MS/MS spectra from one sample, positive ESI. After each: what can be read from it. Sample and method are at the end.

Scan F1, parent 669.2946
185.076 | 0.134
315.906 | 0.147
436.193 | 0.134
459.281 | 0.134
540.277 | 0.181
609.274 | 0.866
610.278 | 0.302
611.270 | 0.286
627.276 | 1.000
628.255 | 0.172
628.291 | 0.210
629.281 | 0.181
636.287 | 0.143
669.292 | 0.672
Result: Best ion formula, uncertain: C37H41N4O8+. This scan alone may not settle the call. Elutes at 557 s.

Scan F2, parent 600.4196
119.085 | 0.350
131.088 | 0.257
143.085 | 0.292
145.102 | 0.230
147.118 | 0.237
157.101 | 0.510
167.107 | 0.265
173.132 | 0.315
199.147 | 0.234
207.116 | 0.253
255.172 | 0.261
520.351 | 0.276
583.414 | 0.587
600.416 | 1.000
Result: Small ions: 173.132 C13H17+, 167.107 C10H15O2+, 157.101 C12H13+, 145.102 C11H13+. No confident formula. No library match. Elutes at 568 s.

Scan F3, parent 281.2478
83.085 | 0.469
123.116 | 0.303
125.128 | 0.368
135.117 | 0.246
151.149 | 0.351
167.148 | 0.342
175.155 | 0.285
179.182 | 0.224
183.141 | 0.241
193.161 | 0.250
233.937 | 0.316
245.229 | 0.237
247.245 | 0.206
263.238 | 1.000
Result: Ion formula C18H33O2+; adduct and structure open. Much of the strong signal is not assigned to this ion. Elutes at 575 s.

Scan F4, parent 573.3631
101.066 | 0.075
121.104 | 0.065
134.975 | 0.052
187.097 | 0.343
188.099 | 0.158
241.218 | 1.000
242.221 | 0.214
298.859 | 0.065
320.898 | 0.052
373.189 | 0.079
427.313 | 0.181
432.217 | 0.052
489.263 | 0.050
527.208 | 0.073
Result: Best ion formula, uncertain: C30H53O10+. (p = 0.61). Elutes at 582 s.
Assigned peaks: 187.097 C9H15O4+; 241.218 C15H29O2+

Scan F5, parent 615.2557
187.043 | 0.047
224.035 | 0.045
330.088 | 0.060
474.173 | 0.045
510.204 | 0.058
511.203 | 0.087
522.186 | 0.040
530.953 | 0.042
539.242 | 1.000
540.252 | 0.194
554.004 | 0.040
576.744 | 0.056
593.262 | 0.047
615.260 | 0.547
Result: Best ion formula, uncertain: C34H40NaO9+. This scan alone may not settle the call. (p = 0.82). Elutes at 595 s.
Assigned peaks: 540.252 C34H36O6+•; 615.260 C34H40NaO9+ (precursor)

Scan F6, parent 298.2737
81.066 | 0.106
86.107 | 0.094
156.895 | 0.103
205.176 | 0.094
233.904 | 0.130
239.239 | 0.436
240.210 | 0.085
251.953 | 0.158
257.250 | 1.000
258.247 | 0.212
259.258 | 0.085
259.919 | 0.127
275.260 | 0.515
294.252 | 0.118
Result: Best ion formula, uncertain: C18H36NO2+. Much of the strong signal is not assigned to this ion. Elutes at 606 s.

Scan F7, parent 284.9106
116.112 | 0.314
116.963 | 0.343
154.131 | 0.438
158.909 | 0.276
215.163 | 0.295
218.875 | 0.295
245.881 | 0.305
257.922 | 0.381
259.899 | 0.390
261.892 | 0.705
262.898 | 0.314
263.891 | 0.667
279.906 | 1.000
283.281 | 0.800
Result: Likely inorganic or metal-containing ion. (p = 0.65). Elutes at 614 s.

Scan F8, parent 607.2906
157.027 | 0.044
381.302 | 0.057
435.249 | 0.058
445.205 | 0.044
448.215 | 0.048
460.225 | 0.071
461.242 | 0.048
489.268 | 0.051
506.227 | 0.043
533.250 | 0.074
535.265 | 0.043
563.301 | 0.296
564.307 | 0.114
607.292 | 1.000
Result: C36H39N4O5+; most likely C36H38N4O5 as [M+H]+. No structure assigned. Class: Tetrapyrroles and derivatives. This scan alone may not settle the call. (p = 0.75). Elutes at 617 s.
Assigned peaks: 448.215 C30H28N2O2+•; 460.225 C27H30N3O4+ (loss of C9H9NO); 461.242 C28H33N2O4+ (loss of C8H6N2O); 489.268 C34H35NO2+•; 563.301 C35H39N4O3+ (loss of CO2); 607.292 C36H39N4O5+ (precursor)

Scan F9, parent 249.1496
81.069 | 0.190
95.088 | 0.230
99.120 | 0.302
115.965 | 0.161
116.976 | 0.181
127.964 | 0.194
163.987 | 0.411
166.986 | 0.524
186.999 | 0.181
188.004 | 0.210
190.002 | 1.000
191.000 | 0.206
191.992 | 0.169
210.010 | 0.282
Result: No confident formula. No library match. Elutes at 624 s.

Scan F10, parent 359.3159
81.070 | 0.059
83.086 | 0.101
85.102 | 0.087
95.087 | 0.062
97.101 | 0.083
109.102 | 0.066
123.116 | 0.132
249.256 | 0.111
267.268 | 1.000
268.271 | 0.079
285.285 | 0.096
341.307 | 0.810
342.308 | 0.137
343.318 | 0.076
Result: Ion formula C21H43O4+; adduct and structure open. This scan alone may not settle the call. (p = 0.98). Elutes at 626 s.
Assigned peaks: 81.070 C6H9+; 83.086 C6H11+; 85.102 C6H13+; 95.087 C7H11+; 97.101 C7H13+; 109.102 C8H13+; 123.116 C9H15+; 267.268 C18H35O+ (loss of C3H8O3)

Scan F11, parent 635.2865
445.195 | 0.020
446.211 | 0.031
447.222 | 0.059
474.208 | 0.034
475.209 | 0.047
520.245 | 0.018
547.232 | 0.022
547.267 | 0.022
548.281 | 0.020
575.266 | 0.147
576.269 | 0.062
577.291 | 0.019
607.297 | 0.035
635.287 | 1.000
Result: C37H39N4O6+; most likely C37H38N4O6 as [M+H]+. No structure assigned. This scan alone may not settle the call. (p = 0.82). Elutes at 628 s.
Assigned peaks: 445.195 C35H25+ (loss of C2H14N4O6); 446.211 C31H28NO2+ (loss of C6H11N3O4); 447.222 C31H29NO2+•; 474.208 C32H28NO3+ (loss of C5H11N3O3); 475.209 C27H29N3O5+•; 520.245 C29H34N3O6+ (loss of C8H5N); 547.232 C33H31N4O4+ (loss of C4H8O2); 548.281 C36H38NO4+ (loss of CHN3O2); 575.266 C35H35N4O4+ (loss of C2H4O2); 635.287 C37H39N4O6+ (precursor)

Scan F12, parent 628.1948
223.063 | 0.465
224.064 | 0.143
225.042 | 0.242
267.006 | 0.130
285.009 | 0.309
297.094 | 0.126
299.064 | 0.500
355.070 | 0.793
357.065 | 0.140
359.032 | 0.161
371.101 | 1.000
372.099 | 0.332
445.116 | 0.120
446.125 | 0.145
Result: Likely siloxane background ion. (p = 0.95). Elutes at 670 s.

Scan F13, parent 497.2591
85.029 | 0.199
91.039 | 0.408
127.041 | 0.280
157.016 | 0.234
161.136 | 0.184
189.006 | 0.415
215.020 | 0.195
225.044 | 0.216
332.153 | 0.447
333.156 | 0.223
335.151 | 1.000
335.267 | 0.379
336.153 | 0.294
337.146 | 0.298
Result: Small ions: 91.039 C3H7O3+, 85.029 C4H5O2+. No confident formula. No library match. Elutes at 672 s.

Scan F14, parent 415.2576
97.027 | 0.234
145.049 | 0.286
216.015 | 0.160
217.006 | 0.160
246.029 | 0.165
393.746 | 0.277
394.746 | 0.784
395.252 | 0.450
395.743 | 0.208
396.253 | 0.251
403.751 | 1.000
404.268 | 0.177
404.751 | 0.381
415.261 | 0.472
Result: Precursor loses HF to 395.252. No confident formula. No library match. Elutes at 676 s.

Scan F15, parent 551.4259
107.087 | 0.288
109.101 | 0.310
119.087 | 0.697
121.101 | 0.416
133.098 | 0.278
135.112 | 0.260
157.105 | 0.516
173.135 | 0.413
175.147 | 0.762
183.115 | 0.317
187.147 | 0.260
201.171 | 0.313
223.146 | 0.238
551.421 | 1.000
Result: Small ions: 135.112 C5H15N2O2+, 121.101 C9H13+, 109.101 C8H13+. No confident formula. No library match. Elutes at 683 s.

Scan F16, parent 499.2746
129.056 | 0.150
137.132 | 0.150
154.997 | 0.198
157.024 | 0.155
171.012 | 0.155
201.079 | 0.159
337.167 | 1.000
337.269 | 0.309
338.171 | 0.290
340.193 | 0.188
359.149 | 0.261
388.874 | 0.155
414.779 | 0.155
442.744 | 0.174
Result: Small ions: 137.132 C10H17+. No confident formula. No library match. Elutes at 731 s.

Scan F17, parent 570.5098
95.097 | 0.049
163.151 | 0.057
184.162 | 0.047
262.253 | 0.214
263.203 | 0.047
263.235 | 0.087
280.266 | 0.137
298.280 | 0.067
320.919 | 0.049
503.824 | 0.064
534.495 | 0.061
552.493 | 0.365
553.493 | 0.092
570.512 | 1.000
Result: Best ion formula, uncertain: C34H68NO5+. Elutes at 737 s.

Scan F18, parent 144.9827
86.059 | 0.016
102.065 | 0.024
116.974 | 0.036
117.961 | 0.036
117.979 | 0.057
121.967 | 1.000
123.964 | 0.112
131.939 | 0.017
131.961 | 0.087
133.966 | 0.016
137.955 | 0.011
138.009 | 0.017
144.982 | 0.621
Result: Likely inorganic or metal-containing ion. (p = 0.80). Elutes at 754 s.

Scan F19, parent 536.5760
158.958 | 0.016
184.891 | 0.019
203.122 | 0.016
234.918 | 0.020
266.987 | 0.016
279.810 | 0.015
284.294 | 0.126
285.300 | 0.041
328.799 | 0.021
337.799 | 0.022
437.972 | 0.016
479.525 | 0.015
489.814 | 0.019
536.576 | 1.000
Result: Best ion formula, uncertain: C36H74NO+. Elutes at 790 s.

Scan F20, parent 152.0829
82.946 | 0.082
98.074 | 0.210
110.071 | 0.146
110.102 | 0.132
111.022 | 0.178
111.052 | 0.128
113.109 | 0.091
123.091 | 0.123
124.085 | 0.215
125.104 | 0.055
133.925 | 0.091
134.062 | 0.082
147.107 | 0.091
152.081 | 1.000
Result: Best ion formula, uncertain: C7H10N3O+. This scan alone may not settle the call. Elutes at 821 s.

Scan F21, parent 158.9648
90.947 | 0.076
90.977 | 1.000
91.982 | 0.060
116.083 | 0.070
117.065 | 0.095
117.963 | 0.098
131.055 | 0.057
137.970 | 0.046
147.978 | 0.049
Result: Likely inorganic or metal-containing ion. (p = 0.80). Elutes at 831 s.

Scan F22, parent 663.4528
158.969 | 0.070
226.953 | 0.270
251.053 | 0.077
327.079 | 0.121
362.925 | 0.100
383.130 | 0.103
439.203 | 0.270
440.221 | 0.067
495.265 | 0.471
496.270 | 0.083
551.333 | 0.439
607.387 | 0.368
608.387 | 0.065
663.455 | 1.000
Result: Best ion formula, uncertain: C42H64O4P+. Elutes at 861 s.

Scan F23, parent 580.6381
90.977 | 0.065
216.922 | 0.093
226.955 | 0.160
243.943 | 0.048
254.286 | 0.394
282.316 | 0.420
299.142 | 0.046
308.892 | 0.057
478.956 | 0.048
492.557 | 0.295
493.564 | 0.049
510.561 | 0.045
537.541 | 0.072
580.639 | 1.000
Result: Likely inorganic or metal-containing ion. (p = 0.65). Elutes at 864 s.

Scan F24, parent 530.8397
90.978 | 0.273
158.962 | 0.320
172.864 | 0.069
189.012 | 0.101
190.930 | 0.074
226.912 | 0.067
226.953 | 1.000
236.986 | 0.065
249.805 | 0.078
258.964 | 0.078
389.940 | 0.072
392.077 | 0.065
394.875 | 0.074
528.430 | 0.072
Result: Likely inorganic or metal-containing ion. (p = 0.65). Elutes at 866 s.

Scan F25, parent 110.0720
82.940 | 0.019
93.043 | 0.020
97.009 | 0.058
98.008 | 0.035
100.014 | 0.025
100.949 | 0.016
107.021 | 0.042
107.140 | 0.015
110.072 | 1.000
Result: Ion formula C5H8N3+; adduct and structure open. This scan alone may not settle the call. Elutes at 874 s.

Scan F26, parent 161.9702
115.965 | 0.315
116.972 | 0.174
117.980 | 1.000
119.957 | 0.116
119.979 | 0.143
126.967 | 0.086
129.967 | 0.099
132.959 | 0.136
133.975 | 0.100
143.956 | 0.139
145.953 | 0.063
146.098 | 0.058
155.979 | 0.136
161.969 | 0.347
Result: Likely inorganic or metal-containing ion. (p = 0.65). Elutes at 880 s.

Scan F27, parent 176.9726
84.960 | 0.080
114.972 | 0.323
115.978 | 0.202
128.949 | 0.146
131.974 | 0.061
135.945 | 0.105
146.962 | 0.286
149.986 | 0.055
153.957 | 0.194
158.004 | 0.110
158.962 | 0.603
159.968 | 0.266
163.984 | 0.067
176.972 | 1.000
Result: Likely inorganic or metal-containing ion. (p = 0.65). Elutes at 892 s.

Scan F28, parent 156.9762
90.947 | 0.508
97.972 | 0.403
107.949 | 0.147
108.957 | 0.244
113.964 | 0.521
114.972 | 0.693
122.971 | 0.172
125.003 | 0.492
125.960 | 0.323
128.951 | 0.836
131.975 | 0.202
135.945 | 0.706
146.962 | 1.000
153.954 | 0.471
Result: Likely inorganic or metal-containing ion. (p = 0.65). Elutes at 901 s.

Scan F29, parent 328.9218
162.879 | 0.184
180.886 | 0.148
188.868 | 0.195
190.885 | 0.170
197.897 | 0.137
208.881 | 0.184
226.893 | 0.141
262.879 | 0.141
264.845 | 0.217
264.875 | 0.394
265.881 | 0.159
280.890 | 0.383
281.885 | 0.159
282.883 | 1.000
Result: Likely inorganic or metal-containing ion. (p = 0.65). Elutes at 901 s.

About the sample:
Sample origin: Citrus sinensis
Mass spectrometer: maXis 4G
Preparation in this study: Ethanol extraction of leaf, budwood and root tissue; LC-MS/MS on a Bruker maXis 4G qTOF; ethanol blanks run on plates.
Setting: orchard grove
Strain: Ruby Red scion
Extract: ethanol
Disease rating: 2
Health: Survivor
Genotype: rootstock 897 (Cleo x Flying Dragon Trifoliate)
Material: Budwood
Project: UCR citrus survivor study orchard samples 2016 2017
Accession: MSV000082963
